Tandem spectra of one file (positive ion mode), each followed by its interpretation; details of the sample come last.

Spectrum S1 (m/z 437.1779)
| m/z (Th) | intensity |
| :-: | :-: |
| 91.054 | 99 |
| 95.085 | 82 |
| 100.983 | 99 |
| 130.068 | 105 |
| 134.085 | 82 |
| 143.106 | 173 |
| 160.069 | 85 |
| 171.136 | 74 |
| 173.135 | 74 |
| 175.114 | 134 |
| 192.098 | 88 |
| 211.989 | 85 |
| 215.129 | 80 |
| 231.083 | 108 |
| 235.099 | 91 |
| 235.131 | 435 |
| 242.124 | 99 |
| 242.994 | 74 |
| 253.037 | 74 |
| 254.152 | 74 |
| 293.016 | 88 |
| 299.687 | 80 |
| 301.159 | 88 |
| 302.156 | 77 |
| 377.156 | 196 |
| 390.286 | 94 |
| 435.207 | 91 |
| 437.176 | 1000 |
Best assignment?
Best ion formula, uncertain: C20H30NaO9+. A better scan would help confirm this. RT 4.3 min.

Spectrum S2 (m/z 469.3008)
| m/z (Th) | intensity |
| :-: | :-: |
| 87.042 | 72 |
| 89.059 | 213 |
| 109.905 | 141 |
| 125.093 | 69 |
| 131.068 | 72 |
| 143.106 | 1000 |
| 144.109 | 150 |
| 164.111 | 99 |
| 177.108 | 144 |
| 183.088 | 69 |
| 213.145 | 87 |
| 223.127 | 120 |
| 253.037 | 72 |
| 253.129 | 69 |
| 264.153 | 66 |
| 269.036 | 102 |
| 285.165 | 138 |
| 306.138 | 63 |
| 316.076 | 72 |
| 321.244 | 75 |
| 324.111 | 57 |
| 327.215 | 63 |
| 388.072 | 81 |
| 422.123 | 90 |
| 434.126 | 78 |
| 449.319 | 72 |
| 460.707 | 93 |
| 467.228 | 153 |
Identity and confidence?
Best ion formula, uncertain: C22H45O10+. RT 4.3 min.
Chance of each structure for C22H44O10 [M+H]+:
CCC(C)(C)C(=O)OCCOCCOCCOCCOCCOCCOCCOCCO (0.10)
CCCCOCC1(OCCOCCOCCO)COCCOCCOCCOCCOC1 (0.04)
CCCCCC(=O)OCCOCCOCCOCCOCCOCCOCCOCCO (0.04)
CCCCOCC1(OCCO)COCCOCCOCCOCCOCCOCCOC1 (0.03)
none of these (0.79)
Peak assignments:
89.059 C4H9O2+
143.106 C8H15O2+
321.244 C20H33O3+

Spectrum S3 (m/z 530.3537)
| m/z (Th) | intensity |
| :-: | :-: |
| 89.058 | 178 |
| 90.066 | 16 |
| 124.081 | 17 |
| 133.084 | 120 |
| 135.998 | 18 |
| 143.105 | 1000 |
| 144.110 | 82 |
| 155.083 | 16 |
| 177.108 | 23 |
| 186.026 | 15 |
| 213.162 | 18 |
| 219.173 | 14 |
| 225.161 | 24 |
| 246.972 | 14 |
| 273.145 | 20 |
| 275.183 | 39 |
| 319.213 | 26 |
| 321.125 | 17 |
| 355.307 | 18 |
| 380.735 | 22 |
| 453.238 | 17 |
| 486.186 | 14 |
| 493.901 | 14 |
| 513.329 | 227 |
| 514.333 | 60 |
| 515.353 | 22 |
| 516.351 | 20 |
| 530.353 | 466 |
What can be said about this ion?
Best ion formula, uncertain: C24H52NO11+. A better scan would help confirm this. RT 4.3 min.
Peak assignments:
143.105 C8H15O2+
513.329 C24H49O11+ (NH3 lost)
530.353 C24H52NO11+ (precursor)

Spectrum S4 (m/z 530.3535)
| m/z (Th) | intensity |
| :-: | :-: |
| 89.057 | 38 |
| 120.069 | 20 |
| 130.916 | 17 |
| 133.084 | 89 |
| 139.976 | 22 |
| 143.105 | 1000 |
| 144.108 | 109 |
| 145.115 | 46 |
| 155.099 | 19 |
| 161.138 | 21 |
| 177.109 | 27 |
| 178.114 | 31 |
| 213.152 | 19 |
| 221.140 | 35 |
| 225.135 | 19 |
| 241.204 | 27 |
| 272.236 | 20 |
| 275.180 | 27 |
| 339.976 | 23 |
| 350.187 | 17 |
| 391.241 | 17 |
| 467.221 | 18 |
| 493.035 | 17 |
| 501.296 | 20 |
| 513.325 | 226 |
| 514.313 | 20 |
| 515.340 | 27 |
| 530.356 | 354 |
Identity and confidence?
Ion formula C24H52NO11+; adduct and structure open. A better scan would help confirm this. Some main peaks are unassigned, so the spectrum may be mixed. RT 4.3 min.

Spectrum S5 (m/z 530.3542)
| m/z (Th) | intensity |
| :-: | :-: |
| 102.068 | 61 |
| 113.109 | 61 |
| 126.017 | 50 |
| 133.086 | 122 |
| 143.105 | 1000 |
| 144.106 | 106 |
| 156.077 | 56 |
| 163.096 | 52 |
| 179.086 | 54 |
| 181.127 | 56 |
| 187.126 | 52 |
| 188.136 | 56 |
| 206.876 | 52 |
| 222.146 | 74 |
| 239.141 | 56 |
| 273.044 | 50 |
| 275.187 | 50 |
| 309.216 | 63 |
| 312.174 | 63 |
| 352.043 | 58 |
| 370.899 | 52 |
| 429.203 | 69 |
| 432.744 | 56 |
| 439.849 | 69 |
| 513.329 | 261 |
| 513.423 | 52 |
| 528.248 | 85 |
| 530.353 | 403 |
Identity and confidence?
Ion formula C24H52NO11+; adduct and structure open. A better scan would help confirm this. Some main peaks are unassigned, so the spectrum may be mixed. RT 4.3 min.

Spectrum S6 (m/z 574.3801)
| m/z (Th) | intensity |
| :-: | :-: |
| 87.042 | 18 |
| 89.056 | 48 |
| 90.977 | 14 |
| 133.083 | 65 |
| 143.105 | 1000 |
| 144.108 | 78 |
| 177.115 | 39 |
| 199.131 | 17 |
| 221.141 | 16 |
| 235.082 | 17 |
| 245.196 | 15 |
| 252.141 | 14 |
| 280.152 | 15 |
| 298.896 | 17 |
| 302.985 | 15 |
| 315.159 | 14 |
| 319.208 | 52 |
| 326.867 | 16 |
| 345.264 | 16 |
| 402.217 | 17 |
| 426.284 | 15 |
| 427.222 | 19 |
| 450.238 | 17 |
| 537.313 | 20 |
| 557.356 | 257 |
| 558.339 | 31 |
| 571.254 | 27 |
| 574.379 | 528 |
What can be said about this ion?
Ion formula C26H56NO12+; adduct and structure open. A better scan would help confirm this. Some main peaks are unassigned, so the spectrum may be mixed. RT 4.3 min.

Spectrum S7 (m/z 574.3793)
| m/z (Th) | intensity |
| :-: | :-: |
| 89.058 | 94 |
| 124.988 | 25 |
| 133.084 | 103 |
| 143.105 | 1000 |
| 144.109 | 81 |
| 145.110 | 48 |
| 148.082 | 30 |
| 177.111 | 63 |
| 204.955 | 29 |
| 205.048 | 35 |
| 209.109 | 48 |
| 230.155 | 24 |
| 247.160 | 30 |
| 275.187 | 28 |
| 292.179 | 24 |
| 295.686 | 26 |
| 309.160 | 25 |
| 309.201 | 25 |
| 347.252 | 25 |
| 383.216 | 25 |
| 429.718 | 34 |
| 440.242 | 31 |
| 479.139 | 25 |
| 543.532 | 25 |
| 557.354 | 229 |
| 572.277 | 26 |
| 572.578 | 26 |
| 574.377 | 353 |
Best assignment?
Ion formula C26H56NO12+; adduct and structure open. A better scan would help confirm this. Some main peaks are unassigned, so the spectrum may be mixed. RT 4.3 min.

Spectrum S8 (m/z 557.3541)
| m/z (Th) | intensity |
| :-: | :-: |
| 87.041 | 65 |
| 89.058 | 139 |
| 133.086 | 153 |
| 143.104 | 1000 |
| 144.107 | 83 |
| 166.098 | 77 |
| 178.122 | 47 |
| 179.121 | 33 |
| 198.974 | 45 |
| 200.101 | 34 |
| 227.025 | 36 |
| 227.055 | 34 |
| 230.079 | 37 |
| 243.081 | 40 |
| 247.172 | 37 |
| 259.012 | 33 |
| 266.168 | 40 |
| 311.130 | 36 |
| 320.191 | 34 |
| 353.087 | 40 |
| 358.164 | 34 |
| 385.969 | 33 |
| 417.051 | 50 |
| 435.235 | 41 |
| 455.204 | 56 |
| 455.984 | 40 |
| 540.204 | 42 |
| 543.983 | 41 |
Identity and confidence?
Best ion formula, uncertain: C26H53O12+. Some main peaks are unassigned, so the spectrum may be mixed. RT 4.4 min.

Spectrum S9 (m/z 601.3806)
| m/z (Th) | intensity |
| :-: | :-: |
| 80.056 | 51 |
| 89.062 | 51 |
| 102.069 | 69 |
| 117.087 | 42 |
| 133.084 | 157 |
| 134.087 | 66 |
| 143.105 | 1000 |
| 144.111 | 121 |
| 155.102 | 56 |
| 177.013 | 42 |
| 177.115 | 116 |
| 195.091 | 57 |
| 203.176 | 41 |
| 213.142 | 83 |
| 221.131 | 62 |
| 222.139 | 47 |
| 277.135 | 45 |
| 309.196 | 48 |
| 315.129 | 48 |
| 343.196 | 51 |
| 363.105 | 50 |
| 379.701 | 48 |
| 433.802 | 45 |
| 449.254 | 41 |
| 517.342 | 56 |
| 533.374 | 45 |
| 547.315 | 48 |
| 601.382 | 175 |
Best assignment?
Best ion formula, uncertain: C28H57O13+. A better scan would help confirm this. RT 4.4 min.
Peak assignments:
143.105 C8H15O2+
221.131 C17H17+
315.129 C11H23O10+
343.196 C14H31O9+
601.382 C28H57O13+ (precursor)

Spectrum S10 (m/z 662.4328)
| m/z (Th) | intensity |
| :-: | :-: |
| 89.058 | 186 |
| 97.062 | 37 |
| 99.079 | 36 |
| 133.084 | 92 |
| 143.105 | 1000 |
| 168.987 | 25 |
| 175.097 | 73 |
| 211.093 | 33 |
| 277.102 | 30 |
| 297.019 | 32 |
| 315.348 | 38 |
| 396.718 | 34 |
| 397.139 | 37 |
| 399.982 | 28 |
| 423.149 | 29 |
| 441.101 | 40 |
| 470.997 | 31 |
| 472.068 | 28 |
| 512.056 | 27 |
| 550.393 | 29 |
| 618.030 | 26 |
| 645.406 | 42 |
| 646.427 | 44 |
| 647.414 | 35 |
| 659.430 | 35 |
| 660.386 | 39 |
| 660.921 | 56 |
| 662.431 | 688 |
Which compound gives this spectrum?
Ion formula C30H64NO14+; adduct and structure open. A better scan would help confirm this. Some main peaks are unassigned, so the spectrum may be mixed. RT 4.4 min.

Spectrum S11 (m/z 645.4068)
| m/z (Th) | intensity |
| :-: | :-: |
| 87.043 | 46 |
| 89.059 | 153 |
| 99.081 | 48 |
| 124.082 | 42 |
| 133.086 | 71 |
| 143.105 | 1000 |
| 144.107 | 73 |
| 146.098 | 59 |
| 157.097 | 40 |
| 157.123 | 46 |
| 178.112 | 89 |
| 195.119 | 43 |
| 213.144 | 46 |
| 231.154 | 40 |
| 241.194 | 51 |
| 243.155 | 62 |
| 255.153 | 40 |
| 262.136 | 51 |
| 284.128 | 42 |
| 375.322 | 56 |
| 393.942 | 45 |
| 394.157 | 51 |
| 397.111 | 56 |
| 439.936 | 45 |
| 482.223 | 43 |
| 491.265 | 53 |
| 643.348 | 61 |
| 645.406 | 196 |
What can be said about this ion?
Ion formula C30H61O14+; adduct and structure open. A better scan would help confirm this. Some main peaks are unassigned, so the spectrum may be mixed. RT 4.4 min.

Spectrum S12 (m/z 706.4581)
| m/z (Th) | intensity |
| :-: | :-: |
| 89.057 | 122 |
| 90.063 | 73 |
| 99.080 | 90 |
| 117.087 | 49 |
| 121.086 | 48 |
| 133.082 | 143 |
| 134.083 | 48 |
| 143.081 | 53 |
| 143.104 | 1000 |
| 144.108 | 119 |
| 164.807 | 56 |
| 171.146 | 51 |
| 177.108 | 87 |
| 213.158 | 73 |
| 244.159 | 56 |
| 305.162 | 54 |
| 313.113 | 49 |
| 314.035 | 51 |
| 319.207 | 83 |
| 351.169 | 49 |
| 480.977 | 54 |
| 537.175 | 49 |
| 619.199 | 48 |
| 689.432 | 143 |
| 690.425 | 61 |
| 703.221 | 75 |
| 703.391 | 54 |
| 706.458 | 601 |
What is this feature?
Best ion formula, uncertain: C32H68NO15+. A better scan would help confirm this. Some main peaks are unassigned, so the spectrum may be mixed. RT 4.4 min.

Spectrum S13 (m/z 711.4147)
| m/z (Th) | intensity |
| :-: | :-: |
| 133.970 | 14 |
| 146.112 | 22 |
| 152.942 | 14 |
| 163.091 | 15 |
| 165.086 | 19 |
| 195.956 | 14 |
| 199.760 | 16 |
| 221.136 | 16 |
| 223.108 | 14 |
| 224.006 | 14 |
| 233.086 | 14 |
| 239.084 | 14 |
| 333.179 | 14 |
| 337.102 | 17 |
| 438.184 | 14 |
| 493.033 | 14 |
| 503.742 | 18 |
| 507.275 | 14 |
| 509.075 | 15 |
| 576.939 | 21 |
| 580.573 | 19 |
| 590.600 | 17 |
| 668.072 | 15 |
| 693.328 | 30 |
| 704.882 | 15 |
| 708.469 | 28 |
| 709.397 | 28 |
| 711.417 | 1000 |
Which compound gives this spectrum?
Best ion formula, uncertain: C32H64NaO15+. This ion alone may not settle the call. RT 4.4 min.

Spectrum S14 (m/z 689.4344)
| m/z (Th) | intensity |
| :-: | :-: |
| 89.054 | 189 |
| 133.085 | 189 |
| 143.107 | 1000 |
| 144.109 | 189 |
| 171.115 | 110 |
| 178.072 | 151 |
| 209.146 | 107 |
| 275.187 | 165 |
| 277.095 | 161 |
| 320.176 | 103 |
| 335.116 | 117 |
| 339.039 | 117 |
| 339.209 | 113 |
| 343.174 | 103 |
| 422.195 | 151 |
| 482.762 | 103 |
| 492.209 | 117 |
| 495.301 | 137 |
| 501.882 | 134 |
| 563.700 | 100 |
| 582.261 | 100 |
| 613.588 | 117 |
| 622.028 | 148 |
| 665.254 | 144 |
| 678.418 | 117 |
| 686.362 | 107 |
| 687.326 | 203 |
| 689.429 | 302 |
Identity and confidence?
Best ion formula, uncertain: C32H65O15+. This ion alone may not settle the call. RT 4.4 min.

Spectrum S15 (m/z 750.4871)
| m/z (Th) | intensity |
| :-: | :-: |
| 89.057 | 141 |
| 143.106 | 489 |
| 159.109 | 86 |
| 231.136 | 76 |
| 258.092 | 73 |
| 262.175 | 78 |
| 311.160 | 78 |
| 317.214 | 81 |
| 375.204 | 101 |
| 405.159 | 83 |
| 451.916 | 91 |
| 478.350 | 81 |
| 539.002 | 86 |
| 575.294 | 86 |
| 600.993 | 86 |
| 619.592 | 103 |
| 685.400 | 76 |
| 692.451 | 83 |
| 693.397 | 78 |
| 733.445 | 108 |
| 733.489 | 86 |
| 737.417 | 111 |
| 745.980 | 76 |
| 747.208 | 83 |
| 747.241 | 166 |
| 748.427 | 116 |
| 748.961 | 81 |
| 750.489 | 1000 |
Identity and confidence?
Best ion formula, uncertain: C34H72NO16+. A better scan would help confirm this. RT 4.5 min.

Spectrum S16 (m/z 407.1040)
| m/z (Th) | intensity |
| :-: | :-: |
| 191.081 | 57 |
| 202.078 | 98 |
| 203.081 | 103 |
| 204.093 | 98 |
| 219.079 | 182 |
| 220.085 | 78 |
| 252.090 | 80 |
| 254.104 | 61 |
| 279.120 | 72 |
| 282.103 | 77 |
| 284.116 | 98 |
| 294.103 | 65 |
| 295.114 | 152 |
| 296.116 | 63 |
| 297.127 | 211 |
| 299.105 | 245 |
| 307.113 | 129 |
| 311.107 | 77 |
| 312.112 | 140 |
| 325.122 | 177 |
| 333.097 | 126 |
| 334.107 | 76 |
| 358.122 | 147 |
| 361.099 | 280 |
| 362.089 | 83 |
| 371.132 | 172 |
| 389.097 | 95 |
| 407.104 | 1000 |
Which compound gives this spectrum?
Precursor loses CH2O2 to 361.099. No confident formula. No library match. RT 4.5 min.

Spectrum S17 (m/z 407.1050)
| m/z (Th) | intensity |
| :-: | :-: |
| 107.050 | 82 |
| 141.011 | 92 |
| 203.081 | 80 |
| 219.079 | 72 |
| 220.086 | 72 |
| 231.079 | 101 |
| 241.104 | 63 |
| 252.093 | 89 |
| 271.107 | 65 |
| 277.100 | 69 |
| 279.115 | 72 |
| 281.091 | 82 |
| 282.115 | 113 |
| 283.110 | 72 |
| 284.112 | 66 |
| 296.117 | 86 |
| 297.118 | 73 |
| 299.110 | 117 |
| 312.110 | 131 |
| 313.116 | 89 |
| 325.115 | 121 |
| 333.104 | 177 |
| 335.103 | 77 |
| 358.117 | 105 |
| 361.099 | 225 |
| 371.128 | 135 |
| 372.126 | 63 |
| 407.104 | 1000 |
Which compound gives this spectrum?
Precursor loses HCl to 371.128, CH2O2 to 361.099, C2H2O3 to 333.104. No confident formula. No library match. RT 4.5 min.

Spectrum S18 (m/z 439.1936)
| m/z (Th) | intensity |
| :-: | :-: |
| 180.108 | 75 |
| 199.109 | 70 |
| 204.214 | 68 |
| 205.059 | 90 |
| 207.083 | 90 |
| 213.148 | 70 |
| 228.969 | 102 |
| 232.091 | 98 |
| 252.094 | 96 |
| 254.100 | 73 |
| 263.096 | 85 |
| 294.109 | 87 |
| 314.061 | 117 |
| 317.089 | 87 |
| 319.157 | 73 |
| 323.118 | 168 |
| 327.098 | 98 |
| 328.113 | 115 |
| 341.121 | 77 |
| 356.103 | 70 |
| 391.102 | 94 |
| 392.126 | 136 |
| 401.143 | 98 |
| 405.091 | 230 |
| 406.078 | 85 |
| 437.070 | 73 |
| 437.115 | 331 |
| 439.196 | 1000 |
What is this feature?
Best ion formula, uncertain: C20H32NaO9+. A better scan would help confirm this. RT 4.5 min.

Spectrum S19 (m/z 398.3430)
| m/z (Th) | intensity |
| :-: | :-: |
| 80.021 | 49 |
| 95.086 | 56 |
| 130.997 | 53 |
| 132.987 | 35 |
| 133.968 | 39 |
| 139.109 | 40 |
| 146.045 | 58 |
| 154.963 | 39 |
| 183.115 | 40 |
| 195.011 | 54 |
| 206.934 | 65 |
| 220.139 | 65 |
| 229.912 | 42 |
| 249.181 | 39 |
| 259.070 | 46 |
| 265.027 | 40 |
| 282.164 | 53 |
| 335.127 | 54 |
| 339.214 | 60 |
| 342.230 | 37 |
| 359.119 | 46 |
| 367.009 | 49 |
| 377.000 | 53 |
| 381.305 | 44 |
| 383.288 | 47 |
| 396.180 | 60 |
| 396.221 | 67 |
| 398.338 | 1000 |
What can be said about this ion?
Best ion formula, uncertain: C27H44NO+. A better scan would help confirm this. RT 4.6 min.

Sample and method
Species: Homo sapiens
Instrument: maXis impact HD
Study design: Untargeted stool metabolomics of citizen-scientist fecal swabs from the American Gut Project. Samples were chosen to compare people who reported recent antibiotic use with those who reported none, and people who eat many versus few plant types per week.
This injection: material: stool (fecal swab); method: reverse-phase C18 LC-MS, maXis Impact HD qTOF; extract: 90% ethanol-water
Data set: American Gut Phase 1 - Metabolomics
